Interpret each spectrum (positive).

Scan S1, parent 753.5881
184.0733(100)|146.9838(76) C4H4O4P+|570.5238(59)|413.2692(53)|694.5045(45)|695.5187(26)|414.2646(25)|750.5299(19)|571.5220(18)|751.4988(16)
ID: Best ion formula, uncertain: C41H83N2NaO6P+. This scan alone may not settle the call. (p = 0.77). Eluted at 494 s.

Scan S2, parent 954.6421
518.3203(100)|459.2542(38)|519.3236(28)|104.1072(23) C5H14NO+|520.3193(10)|184.0758(8) C12H10NO+|105.1140(6)|496.3439(5)|517.2772(4)|460.2508(4)
ID: Best ion formula, uncertain: C54H88N3O11+. This ion alone may not settle the call. (p = 0.83). Eluted at 355 s.

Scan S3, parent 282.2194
282.2224(100) C20H28N+ precursor|134.0961(67) C9H12N+ (C11H16 lost)|211.1320(17)|135.1015(9)|211.1097(7)|210.1332(5)|171.1102(4)|109.1069(3)|201.0722(3)|210.1090(3)
ID: Ion C20H28N+, likely [M+H]+ of C20H27N; structure open. This scan alone may not settle the call. (p = 0.87). Eluted at 447 s.
Ranked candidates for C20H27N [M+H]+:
- N-phenyl-4-(2,4,4-trimethylpentan-2-yl)aniline, CC(C)(C)CC(C)(C)c1ccc(Nc2ccccc2)cc1 0.26
- DBDPA, CC(C)(C)c1ccc(Nc2ccc(C(C)(C)C)cc2)cc1 0.03
- none of these 0.71

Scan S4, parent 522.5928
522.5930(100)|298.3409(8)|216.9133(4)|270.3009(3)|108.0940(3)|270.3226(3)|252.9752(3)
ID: Best ion formula, uncertain: C36H76N+. This scan alone may not settle the call. Eluted at 689 s.

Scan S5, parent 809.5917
369.2795(100) C25H37O2+|355.2644(77) C24H35O2+|387.2874(53) C25H39O3+|337.2471(43)|388.2921(29)|370.2848(20)|184.0690(15)|405.3057(15)|356.2675(13)|338.2512(13)
ID: Best ion formula, uncertain: C50H81O8+. (p = 0.52). Eluted at 368 s.

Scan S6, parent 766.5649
184.0738(100) C5H15NO4P+|766.5609(32)|185.0790(17)|482.2838(16)|226.9538(10)|186.0752(10) C8H12NO4+|200.9471(8)|158.9672(6)|216.9263(5)|482.2195(5)
ID: Best ion formula, uncertain: C44H81NO7P+. (p = 0.59). Eluted at 532 s.

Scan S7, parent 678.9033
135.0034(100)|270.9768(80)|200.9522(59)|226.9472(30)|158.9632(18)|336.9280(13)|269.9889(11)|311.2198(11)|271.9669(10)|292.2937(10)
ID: Likely inorganic or metal-containing ion. (p = 0.80). Eluted at 719 s.

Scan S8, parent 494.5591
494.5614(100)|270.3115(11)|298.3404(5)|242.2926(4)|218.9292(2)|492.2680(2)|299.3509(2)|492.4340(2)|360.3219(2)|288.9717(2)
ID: Best ion formula, uncertain: C34H72N+. This scan alone may not settle the call. Eluted at 579 s.

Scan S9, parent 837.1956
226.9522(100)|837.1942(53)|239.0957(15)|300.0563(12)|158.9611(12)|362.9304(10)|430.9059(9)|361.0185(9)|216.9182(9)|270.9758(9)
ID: Best ion formula, uncertain: C42H38NaO17+. This ion alone may not settle the call. Some main peaks are unassigned, so the spectrum may be mixed. Eluted at 570 s.

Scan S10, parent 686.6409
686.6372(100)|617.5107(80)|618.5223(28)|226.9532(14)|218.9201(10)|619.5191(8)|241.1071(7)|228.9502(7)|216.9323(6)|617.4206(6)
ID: Best ion formula, uncertain: C43H85NNaO3+. This ion alone may not settle the call. Eluted at 618 s.

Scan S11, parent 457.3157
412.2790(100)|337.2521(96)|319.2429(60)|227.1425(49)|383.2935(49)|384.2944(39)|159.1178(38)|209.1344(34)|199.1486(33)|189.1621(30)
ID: Fragments with one fitting formula: 159.1178 C12H15+. Formula: undetermined. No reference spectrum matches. Eluted at 353 s.

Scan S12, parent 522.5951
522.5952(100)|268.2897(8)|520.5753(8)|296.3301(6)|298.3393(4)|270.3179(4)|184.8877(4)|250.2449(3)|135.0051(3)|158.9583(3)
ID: Best ion formula, uncertain: C36H76N+. Eluted at 549 s.

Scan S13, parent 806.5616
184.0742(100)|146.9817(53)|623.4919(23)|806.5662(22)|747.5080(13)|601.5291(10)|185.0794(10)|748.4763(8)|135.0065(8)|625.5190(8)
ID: Likely the lipid PC 38:6 (C46H80NO8P, [M+H]+). Eluted at 443 s.

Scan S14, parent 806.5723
184.0747(100)|146.9839(51) C4H4O4P+|623.4858(36)|624.5026(21)|806.5618(18) C46H81NO8P+ precursor|601.5067(16)|747.5056(13)|184.0235(8) C7H6NO5+|185.0714(8)|125.0060(7)
ID: Ion C46H81NO8P+, likely [M+H]+ of C46H80NO8P; structure open. (p = 0.76). Eluted at 442 s.

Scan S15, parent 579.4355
211.0930(100) C9H16NaO4+|579.4379(30) C36H60NaO4+ precursor|212.0971(15)|576.6205(8)|241.0639(6)|172.0334(5)|175.1391(5)|226.9516(5)|215.1797(5)|508.2619(5)
ID: Ion C36H60NaO4+, likely [M+Na]+ of C36H60O4; structure open. This scan alone may not settle the call. (p = 0.76). Eluted at 637 s.
Ranked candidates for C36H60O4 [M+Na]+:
- CC(C)CCCC(C)C1CCC2C3CC=C4CC(OC(=O)CCCCCCCC(=O)O)CCC4(C)C3CCC12C 0.33
- COC(=O)CC(CC(C)C)C(=O)OC1CCC2(C)C(=CCC3C2CCC2(C)C(C(C)CCCC(C)C)CCC32)C1 0.05
- none of these 0.62

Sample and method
Source given for the study: animalia
Instrument: maXis
Preparation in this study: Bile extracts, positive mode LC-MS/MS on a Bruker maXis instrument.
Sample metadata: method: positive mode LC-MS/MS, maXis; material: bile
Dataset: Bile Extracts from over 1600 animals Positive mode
